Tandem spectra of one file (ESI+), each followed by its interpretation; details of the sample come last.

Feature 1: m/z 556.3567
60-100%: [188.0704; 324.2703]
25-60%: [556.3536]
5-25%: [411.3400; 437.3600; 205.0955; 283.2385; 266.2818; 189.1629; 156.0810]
Small ions: 156.0810 C11H10N+. Eluted at 8.5 min.

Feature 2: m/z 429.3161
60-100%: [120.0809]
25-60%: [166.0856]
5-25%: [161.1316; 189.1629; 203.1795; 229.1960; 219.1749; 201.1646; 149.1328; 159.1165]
Small ions: 161.1316 C12H17+, 159.1165 C12H15+, 149.1328 C11H17+, 120.0809 C8H10N+. Commonly read as 120.0809 (phenylalanine immonium), though other structures fit. Eluted at 8.3 min.

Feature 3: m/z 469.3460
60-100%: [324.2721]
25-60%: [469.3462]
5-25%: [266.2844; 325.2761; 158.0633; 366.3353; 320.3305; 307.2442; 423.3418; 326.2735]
C26H49N2O3S+; most likely C26H48N2O3S as [M+H]+. No structure assigned. Class: Carboxylic acids and derivatives. Eluted at 8.6 min.
Chance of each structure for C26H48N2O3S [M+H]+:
- CCCCCC=CCC=CCCCCCCCCNC(CS)C(=O)NC(C(=O)O)C(C)C (in silico) 11%
- CC(C)C(NC(=O)C1CSC2(CCCCCCCCCCCCCCCCC2)N1)C(=O)O (in silico) 5%
- other 84%

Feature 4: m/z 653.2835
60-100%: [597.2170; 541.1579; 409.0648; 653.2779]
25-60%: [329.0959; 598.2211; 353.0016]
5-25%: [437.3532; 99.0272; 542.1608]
No confident match or formula. Eluted at 8.7 min.

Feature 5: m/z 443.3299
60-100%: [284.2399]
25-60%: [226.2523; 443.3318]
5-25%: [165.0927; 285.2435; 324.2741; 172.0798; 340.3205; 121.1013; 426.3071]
Tentative composition C24H47N2O3S+. A better scan would help confirm this. Eluted at 8.3 min.
Chance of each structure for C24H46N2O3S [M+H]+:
- CCCCCCCCCCCCCCCC1NC(C(=O)NC(C(=O)O)C(C)C)CS1 (in silico) 11%
- CCCCCCCCC=CCCCCCCNC(CS)C(=O)NC(C(=O)O)C(C)C (in silico) 4%
- other 85%

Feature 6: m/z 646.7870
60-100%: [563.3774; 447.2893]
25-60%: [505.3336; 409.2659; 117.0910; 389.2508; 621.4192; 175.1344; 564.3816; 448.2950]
Small ions: 117.0910 C6H13O2+. Eluted at 10.1 min.

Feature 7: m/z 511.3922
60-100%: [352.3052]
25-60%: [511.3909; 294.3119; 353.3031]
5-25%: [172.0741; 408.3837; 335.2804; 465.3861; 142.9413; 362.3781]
Neutral losses: CH2O2 to 465.3861. Eluted at 9.3 min.

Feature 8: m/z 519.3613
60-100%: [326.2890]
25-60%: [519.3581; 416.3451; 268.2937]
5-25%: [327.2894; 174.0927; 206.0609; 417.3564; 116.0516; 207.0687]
Composition C30H51N2O3S+; not identified further. A better scan would help confirm this. Eluted at 9.2 min.

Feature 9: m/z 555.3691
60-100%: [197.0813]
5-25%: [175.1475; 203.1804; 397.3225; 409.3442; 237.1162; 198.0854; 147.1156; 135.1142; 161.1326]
Tentative composition C34H51O6+. A better scan would help confirm this. Eluted at 8.6 min.

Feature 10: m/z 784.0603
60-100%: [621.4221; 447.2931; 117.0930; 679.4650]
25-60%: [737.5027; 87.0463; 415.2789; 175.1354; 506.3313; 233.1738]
Unassigned. Eluted at 9.1 min.

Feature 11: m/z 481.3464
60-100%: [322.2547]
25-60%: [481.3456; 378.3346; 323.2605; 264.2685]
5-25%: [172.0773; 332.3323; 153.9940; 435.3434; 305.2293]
Tentative formulas, best first: C27H49N2O3S+ (score 0.30, explains 63%). Eluted at 8.4 min.

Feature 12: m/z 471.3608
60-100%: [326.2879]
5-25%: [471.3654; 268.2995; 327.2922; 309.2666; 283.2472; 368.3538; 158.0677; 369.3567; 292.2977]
Tentative formulas, best first: C26H51N2O3S+ (score 0.64, explains 64%). The first would be C26H50N2O3S as [M+H]+. Eluted at 9.1 min.

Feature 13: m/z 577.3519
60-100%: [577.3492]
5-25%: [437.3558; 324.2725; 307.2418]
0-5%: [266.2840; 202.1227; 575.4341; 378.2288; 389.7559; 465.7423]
Tentative composition C34H50NaO6+. Another ion of the same compound would help confirm this. Eluted at 8.6 min.

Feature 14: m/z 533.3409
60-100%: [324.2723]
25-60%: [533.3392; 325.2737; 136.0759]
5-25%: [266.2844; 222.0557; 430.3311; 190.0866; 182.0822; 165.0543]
Tentative formulas, best first: C30H49N2O4S+ (score 0.53, explains 82%). Small ions: 136.0759 C8H10NO+. Commonly read as 136.0759 (tyrosine immonium), though other structures fit. Eluted at 8.0 min.

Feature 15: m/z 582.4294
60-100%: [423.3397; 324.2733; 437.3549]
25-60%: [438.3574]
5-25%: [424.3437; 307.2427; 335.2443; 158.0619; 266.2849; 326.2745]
No annotation. Eluted at 8.7 min.

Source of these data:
Organism: Mus musculus
Acquired on: impact
Extract: methanol-water (1:1)
Method: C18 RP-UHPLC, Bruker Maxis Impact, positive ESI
Health: healthy
Material: caecum tissue
Study: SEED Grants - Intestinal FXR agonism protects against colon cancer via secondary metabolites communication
